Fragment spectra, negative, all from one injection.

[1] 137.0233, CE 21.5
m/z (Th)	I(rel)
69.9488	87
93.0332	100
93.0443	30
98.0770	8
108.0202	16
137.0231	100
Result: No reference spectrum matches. Formula: undetermined. Mass differences fit CO2 to 93.0332. It comes off at 35.3 min.

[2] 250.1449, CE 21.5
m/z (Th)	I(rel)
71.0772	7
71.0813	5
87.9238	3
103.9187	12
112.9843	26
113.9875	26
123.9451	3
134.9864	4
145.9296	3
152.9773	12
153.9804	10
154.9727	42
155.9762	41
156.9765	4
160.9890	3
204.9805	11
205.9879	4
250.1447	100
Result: Likely inorganic or metal-containing ion. The spectrum may be mixed. It comes off at 35.3 min.

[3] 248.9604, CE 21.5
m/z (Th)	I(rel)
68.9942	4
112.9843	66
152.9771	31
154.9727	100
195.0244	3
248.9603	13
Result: Likely inorganic or metal-containing ion. It comes off at 35.3 min.

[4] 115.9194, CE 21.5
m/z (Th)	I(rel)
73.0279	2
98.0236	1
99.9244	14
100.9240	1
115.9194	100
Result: Likely inorganic or metal-containing ion. It comes off at 35.3 min.

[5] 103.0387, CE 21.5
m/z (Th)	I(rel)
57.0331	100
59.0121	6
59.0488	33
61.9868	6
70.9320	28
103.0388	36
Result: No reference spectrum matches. Formula: undetermined. Mass differences fit CO2 to 59.0488, CH2O2 to 57.0331. It comes off at 35.3 min.

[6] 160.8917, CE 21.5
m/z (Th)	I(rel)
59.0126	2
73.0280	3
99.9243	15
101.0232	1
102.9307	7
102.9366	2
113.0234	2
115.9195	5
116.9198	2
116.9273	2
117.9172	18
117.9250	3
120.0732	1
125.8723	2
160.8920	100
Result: Likely inorganic or metal-containing ion. The spectrum may be mixed. It comes off at 35.3 min.

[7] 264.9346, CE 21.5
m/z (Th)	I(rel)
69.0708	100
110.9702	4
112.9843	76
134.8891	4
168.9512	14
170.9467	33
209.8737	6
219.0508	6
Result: Likely inorganic or metal-containing ion. A better scan would help confirm this. It comes off at 35.3 min.

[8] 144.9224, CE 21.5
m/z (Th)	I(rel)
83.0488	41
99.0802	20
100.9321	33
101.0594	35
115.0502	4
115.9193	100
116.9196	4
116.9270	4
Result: Likely inorganic or metal-containing ion. It comes off at 35.3 min.

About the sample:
Sample origin: Solanum lycopersicum
Instrument: Thermo Q Exactive Plus Orbitrap
Preparation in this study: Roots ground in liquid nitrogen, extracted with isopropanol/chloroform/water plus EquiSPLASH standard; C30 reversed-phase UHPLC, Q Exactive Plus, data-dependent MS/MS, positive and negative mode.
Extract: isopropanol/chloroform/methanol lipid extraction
Method: C30 reversed phase, negative mode
Strain: Moneymaker
Material: roots
Treatment: control (no waterlogging)
Study: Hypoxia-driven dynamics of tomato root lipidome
